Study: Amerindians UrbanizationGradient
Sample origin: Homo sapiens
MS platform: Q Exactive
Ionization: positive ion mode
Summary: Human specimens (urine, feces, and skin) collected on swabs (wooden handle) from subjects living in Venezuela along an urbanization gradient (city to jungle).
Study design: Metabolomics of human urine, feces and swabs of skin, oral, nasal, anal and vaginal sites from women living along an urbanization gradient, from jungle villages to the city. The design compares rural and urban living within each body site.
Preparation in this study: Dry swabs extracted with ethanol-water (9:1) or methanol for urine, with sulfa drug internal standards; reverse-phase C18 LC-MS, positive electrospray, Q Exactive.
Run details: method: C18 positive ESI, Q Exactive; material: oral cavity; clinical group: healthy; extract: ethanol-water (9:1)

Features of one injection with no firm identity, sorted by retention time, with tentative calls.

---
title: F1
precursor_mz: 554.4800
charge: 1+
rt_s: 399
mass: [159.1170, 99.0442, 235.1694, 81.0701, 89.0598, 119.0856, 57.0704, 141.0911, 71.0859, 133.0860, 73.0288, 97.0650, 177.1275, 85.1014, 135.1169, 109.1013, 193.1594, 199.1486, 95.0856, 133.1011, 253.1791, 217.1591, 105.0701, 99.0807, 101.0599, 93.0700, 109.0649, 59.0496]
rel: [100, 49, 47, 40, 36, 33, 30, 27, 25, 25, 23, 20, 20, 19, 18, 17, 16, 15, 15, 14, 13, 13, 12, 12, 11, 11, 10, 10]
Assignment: Ion formula probably C33H64NO5+. This ion alone may not settle the call. Estimated probability 0.65.
Annotated peaks: 253.1791 C15H25O3+; 235.1694 C15H23O2+; 217.1591 C15H21O+; 199.1486 C15H19+; 193.1594 C13H21O+; 177.1275 C12H17O+; 159.1170 C12H15+; 141.0911 C8H13O2+; 135.1169 C10H15+; 119.0856 C9H11+; 109.1013 C8H13+; 109.0649 C7H9O+; 105.0701 C8H9+; 101.0599 C5H9O2+; 99.0807 C6H11O+; 99.0442 C5H7O2+; 97.0650 C6H9O+; 95.0856 C7H11+; 93.0700 C7H9+; 85.1014 C6H13+; 81.0701 C6H9+; 73.0288 C3H5O2+; 71.0859 C5H11+; 59.0496 C3H7O+; 57.0704 C4H9+

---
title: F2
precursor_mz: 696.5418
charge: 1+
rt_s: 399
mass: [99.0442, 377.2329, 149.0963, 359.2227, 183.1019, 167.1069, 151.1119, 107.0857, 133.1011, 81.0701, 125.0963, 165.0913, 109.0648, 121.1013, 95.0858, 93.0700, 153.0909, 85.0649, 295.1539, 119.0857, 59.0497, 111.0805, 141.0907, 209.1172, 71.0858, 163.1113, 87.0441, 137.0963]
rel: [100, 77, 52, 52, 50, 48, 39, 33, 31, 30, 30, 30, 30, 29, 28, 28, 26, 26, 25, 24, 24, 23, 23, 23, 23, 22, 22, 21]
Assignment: Ion formula probably C40H74NO8+. This ion alone may not settle the call. Estimated probability 0.65.
Annotated peaks: 377.2329 C22H33O5+; 359.2227 C22H31O4+; 295.1539 C16H23O5+; 209.1172 C12H17O3+; 183.1019 C10H15O3+; 167.1069 C10H15O2+; 165.0913 C10H13O2+; 163.1113 C11H15O+; 153.0909 C9H13O2+; 151.1119 C10H15O+; 149.0963 C10H13O+; 141.0907 C8H13O2+; 137.0963 C9H13O+; 119.0857 C9H11+; 111.0805 C7H11O+; 109.0648 C7H9O+; 107.0857 C8H11+; 99.0442 C5H7O2+; 95.0858 C7H11+; 93.0700 C7H9+; 87.0441 C4H7O2+; 85.0649 C5H9O+; 81.0701 C6H9+; 71.0858 C5H11+; 59.0497 C3H7O+

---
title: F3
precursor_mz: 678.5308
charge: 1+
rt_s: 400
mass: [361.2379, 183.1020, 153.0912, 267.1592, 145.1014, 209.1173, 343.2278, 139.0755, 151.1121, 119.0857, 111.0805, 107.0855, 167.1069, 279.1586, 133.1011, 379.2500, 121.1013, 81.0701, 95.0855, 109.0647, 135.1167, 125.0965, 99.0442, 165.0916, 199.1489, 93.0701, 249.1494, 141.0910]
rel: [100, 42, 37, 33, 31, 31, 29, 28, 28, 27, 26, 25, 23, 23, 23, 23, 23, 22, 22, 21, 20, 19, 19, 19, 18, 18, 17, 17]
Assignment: Ion C40H72NO7+, likely [M+NH4]+ of C40H68O7; structure open. Estimated probability 0.72.
Annotated peaks: 379.2500 C22H35O5+; 361.2379 C22H33O4+; 343.2278 C22H31O3+; 279.1586 C16H23O4+; 267.1592 C15H23O4+; 249.1494 C15H21O3+; 209.1173 C12H17O3+; 199.1489 C15H19+; 183.1020 C10H15O3+; 167.1069 C10H15O2+; 165.0916 C10H13O2+; 153.0912 C9H13O2+; 151.1121 C10H15O+; 145.1014 C11H13+; 141.0910 C8H13O2+; 139.0755 C8H11O2+; 135.1167 C10H15+; 119.0857 C9H11+; 111.0805 C7H11O+; 109.0647 C7H9O+; 107.0855 C8H11+; 99.0442 C5H7O2+; 95.0855 C7H11+; 93.0701 C7H9+; 81.0701 C6H9+

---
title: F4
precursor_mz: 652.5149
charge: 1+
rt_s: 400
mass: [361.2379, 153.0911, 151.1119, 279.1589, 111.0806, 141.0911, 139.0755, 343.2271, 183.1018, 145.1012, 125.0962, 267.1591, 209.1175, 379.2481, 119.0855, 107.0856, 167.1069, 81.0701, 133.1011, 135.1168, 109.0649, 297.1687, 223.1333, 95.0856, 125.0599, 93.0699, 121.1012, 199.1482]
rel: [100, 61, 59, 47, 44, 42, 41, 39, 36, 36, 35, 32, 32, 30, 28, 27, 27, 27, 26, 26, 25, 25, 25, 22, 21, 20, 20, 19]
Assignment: Ion C38H70NO7+, likely [M+NH4]+ of C38H66O7; structure open. Estimated probability 0.72.
Annotated peaks: 379.2481 C22H35O5+; 343.2271 C22H31O3+; 297.1687 C16H25O5+; 279.1589 C16H23O4+; 267.1591 C15H23O4+; 223.1333 C13H19O3+; 209.1175 C12H17O3+; 199.1482 C15H19+; 183.1018 C10H15O3+; 167.1069 C10H15O2+; 153.0911 C9H13O2+; 151.1119 C10H15O+; 145.1012 C11H13+; 141.0911 C8H13O2+; 139.0755 C8H11O2+; 135.1168 C10H15+; 125.0599 C7H9O2+; 119.0855 C9H11+; 111.0806 C7H11O+; 109.0649 C7H9O+; 107.0856 C8H11+; 95.0856 C7H11+; 93.0699 C7H9+; 81.0701 C6H9+

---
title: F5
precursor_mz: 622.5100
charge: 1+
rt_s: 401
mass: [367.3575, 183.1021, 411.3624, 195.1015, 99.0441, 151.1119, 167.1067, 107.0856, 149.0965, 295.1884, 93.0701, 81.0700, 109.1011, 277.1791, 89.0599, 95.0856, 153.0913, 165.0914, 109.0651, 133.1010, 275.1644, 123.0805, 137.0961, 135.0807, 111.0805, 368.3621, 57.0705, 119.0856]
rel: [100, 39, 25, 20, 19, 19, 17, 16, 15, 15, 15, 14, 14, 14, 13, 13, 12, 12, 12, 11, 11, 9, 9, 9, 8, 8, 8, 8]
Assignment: Small ions: 149.0965 C10H13O+, 135.0807 C9H11O+, 119.0856 C9H11+, 109.1011 C8H13+, 109.0651 C7H9O+, 107.0856 C8H11+, 95.0856 C7H11+, 93.0701 C7H9+, 89.0599 C4H9O2+, 81.0700 C6H9+, 57.0705 C4H9+.

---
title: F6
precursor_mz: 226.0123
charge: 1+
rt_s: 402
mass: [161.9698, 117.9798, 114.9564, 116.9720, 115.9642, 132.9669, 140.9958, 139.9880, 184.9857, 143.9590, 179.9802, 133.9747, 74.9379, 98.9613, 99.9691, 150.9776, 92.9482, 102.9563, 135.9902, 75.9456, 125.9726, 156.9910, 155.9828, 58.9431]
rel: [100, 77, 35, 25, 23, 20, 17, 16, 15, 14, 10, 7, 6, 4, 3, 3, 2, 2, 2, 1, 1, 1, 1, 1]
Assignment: Likely inorganic or metal-containing ion. Estimated probability 0.80.

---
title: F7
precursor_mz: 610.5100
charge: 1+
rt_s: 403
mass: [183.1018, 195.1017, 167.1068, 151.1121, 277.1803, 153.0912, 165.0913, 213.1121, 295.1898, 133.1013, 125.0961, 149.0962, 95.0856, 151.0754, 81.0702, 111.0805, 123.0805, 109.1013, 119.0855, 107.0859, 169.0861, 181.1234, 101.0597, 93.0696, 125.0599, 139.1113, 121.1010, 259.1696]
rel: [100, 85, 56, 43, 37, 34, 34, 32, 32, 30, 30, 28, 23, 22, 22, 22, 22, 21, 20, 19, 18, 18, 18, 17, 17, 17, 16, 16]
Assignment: Small ions: 151.1121 C10H15O+, 125.0599 C7H9O2+, 119.0855 C9H11+, 109.1013 C8H13+, 107.0859 C8H11+, 95.0856 C7H11+, 93.0696 C7H9+, 81.0702 C6H9+.

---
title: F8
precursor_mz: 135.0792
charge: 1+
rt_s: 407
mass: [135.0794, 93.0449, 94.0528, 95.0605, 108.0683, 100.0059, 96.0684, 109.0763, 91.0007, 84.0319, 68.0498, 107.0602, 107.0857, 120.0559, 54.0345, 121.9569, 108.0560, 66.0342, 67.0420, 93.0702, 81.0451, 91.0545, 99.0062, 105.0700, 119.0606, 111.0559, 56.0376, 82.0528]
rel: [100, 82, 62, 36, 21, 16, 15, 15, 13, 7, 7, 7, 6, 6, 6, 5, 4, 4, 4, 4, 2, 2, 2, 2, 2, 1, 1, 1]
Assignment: Losses from the precursor: HCN to 108.0683. Small ions: 107.0857 C8H11+, 107.0602 C6H7N2+, 95.0605 C5H7N2+, 93.0449 C5H5N2+, 68.0498 C4H6N+.

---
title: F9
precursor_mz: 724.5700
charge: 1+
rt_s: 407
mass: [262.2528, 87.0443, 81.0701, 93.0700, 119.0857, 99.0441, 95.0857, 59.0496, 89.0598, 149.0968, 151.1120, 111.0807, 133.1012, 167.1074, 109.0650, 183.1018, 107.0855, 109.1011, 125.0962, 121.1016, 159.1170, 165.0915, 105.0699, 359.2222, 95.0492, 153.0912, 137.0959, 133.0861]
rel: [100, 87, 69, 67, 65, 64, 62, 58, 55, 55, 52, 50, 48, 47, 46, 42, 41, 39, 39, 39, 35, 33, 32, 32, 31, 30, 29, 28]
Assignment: A weak lead: HexCer 36:3;O2, C42H77NO8, [M+H]+. Estimated probability 0.59.
Annotated peaks: 359.2222 C22H31O4+; 262.2528 C18H32N+; 183.1018 C10H15O3+; 167.1074 C10H15O2+; 165.0915 C10H13O2+; 159.1170 C12H15+; 153.0912 C9H13O2+; 151.1120 C10H15O+; 149.0968 C10H13O+; 137.0959 C9H13O+; 119.0857 C9H11+; 111.0807 C7H11O+; 109.1011 C8H13+; 109.0650 C7H9O+; 107.0855 C8H11+; 105.0699 C8H9+; 99.0441 C5H7O2+; 95.0857 C7H11+; 95.0492 C6H7O+; 93.0700 C7H9+; 87.0443 C4H7O2+; 81.0701 C6H9+; 59.0496 C3H7O+

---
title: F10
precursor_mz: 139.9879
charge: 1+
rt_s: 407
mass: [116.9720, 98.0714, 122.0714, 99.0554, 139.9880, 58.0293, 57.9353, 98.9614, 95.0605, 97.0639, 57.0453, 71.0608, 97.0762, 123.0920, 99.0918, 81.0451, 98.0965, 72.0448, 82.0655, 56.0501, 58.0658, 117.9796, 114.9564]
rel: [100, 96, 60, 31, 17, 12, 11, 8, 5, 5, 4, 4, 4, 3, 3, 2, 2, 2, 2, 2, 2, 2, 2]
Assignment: Likely inorganic or metal-containing ion. This scan alone may not settle the call. Estimated probability 0.78.

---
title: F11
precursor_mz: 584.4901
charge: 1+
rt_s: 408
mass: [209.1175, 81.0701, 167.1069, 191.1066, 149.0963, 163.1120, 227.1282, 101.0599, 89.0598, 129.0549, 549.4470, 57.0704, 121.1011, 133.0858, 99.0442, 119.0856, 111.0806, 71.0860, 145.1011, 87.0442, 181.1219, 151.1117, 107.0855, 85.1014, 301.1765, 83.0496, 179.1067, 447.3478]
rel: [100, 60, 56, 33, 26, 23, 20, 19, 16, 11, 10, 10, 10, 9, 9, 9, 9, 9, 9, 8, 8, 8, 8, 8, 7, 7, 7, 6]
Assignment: Candidate ion formulas, none certain: C34H66NO6+ 0.58. The first would be C34H62O6 as [M+NH4]+. Assuming C34H66NO6+: fragment formulas: 227.1282 C12H19O4+, 209.1175 C12H17O3+, 191.1066 C12H15O2+, 181.1219 C11H17O2+, 179.1067 C11H15O2+, 167.1069 C10H15O2+, 163.1120 C11H15O+, 151.1117 C10H15O+, 149.0963 C10H13O+, 145.1011 C11H13+, 129.0549 C6H9O3+, 119.0856 C9H11+, 111.0806 C7H11O+, 107.0855 C8H11+, 101.0599 C5H9O2+, 99.0442 C5H7O2+, 87.0442 C4H7O2+, 85.1014 C6H13+, 83.0496 C5H7O+, 81.0701 C6H9+, 71.0860 C5H11+, 57.0704 C4H9+.

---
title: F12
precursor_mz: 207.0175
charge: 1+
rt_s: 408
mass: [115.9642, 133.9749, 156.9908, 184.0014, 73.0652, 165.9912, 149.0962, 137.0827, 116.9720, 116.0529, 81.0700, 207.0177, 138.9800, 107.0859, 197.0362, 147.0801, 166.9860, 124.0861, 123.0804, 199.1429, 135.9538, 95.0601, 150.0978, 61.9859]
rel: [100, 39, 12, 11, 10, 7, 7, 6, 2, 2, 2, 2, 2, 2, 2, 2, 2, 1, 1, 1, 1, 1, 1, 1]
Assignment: Likely inorganic or metal-containing ion. Estimated probability 0.80.

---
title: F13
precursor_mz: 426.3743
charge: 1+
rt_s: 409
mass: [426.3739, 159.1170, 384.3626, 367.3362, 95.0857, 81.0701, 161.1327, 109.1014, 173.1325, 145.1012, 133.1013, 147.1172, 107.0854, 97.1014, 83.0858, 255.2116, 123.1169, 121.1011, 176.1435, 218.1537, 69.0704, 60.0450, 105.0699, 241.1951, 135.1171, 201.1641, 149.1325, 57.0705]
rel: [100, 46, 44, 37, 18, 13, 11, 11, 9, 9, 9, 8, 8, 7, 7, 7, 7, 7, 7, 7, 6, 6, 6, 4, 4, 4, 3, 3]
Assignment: Ion formula probably C29H48NO+. Class: Steroids and steroid derivatives. Estimated probability 0.76.
Candidates, with the chance of each: 0.07 CC(=O)NC1CCC2(C)C(=CC=C3C2CCC2(C)C3CCC2C(C)CCCC(C)C)C1 as [M+H]+; 0.04 CC(=O)NC1CC2C3CCC(C(C)CCCC(C)C)C3(C)CCC2C2(C)CCC(O)CC12O as [M+H-2H2O]+; 0.89 something else
Annotated peaks: 426.3739 C29H48NO+ (precursor); 384.3626 C27H46N+; 367.3362 C27H43+; 255.2116 C19H27+; 241.1951 C18H25+; 218.1537 C14H20NO+; 201.1641 C15H21+; 176.1435 C12H18N+; 173.1325 C13H17+; 161.1327 C12H17+; 159.1170 C12H15+; 149.1325 C11H17+; 147.1172 C11H15+; 145.1012 C11H13+; 135.1171 C10H15+; 123.1169 C9H15+; 109.1014 C8H13+; 107.0854 C8H11+; 105.0699 C8H9+; 97.1014 C7H13+; 95.0857 C7H11+; 83.0858 C6H11+; 81.0701 C6H9+; 69.0704 C5H9+; 60.0450 C2H6NO+; 57.0705 C4H9+

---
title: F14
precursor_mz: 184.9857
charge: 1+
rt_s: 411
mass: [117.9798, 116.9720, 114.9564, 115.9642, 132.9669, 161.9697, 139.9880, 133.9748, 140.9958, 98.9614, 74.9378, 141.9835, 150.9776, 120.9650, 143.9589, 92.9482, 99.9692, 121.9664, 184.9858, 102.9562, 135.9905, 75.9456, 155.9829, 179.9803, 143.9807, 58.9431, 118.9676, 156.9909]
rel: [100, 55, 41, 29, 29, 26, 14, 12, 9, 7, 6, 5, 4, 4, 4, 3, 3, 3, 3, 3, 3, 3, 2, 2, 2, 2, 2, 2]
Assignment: Likely inorganic or metal-containing ion. Estimated probability 0.80.

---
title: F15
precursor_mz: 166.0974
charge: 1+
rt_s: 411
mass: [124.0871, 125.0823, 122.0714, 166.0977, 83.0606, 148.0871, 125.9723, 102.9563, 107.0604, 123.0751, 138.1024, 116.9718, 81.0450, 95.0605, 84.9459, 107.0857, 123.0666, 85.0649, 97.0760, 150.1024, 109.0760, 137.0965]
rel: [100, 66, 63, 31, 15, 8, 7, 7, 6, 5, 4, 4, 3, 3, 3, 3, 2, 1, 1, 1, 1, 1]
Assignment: Ion C8H12N3O+, likely [M+H]+ of C8H11N3O; structure open. Estimated probability 0.88.
Candidates for C8H11N3O [M+H]+, with the chance of each: 0.05 N-[(2-methylpyrimidin-4-yl)methyl]acetamide, CC(=O)NCc1ccnc(C)n1; 0.05 CC(=O)Cc1cnc(C)nc1N (in silico); 0.03 Cc1ncc(CCC=O)c(N)n1 (in silico); 0.87 something else
Annotated peaks: 166.0977 C8H12N3O+ (precursor); 148.0871 C8H10N3+; 124.0871 C6H10N3+; 122.0714 C6H8N3+; 107.0604 C6H7N2+; 83.0606 C4H7N2+
